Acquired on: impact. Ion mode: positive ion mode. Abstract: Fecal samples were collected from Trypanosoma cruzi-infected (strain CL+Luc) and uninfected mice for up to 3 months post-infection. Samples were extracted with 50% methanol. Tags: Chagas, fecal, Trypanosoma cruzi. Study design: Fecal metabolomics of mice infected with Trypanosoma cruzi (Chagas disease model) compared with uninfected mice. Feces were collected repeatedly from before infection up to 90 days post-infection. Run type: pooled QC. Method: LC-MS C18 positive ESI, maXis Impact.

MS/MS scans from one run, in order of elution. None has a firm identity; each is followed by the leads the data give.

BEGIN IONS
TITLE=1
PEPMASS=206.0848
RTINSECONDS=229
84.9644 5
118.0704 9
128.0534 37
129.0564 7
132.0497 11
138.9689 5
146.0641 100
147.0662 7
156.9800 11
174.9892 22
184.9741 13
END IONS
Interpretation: Ion formula probably C11H12NO3+. Much of the strong signal is not assigned to this ion.

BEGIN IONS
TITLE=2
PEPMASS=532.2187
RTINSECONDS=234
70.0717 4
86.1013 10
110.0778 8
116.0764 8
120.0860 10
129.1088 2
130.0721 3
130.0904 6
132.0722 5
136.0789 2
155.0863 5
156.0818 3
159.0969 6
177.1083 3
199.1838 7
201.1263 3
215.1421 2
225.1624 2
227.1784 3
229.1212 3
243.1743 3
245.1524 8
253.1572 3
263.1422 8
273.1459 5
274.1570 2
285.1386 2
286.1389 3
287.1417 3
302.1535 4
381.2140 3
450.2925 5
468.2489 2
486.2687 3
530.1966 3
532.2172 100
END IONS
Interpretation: Fragments with one fitting formula: 156.0818 C11H10N+.

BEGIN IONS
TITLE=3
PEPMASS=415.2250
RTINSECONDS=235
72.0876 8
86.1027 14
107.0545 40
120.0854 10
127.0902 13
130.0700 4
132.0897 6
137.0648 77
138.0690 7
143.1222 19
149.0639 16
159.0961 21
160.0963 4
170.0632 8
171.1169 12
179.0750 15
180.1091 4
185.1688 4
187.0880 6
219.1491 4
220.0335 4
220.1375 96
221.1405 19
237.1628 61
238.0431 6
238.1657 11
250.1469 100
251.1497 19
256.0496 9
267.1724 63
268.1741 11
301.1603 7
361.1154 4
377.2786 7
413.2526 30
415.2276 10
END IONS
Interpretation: Likely formula C23H30N2O5 ([M+H]+, ion C23H31N2O5+).

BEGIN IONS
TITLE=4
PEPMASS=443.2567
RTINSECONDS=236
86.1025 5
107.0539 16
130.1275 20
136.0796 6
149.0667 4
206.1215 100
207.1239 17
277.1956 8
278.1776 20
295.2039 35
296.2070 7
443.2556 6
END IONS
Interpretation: Ion formula probably C25H35N2O5+. This scan alone may not settle the call. Much of the strong signal is not assigned to this ion.

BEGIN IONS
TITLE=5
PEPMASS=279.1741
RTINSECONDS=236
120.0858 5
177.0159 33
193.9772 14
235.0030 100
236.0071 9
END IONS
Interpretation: Ion formula probably C15H23N2O3+. This scan alone may not settle the call. Much of the strong signal is not assigned to this ion.

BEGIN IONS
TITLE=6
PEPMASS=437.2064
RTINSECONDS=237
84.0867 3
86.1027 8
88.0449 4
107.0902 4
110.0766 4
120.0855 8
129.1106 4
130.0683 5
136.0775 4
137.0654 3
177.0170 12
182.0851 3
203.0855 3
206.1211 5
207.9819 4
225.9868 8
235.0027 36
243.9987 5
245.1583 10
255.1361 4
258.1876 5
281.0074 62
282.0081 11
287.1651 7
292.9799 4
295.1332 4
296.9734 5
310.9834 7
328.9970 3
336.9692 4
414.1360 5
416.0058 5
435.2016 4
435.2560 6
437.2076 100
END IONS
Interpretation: Ion formula probably C23H30N2NaO5+. This ion alone may not settle the call.

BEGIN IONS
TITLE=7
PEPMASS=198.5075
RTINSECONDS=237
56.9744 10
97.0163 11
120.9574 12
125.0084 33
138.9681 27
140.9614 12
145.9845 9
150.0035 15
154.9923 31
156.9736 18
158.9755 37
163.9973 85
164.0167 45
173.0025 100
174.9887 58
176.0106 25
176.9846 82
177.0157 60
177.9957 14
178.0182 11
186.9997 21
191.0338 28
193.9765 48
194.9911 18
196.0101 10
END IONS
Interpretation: Reads as inorganic or metal-containing ion. This scan alone may not settle the call.

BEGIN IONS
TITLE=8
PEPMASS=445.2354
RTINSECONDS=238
72.0872 6
137.0643 69
138.0675 7
179.0742 14
250.1473 100
251.1502 17
267.1732 73 C14H23N2O3+
268.1766 12
445.2336 6 precursor
END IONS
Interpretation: Tentatively JBIR-94, COc1cc(CCC(=O)NCCCCNC(=O)CCc2ccc(O)c(OC)c2)ccc1O (C24H32N2O6, [M+H]+).
Candidates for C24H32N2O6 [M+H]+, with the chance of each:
- JBIR-94, COc1cc(CCC(=O)NCCCCNC(=O)CCc2ccc(O)c(OC)c2)ccc1O, p=0.67
- not listed, p=0.33
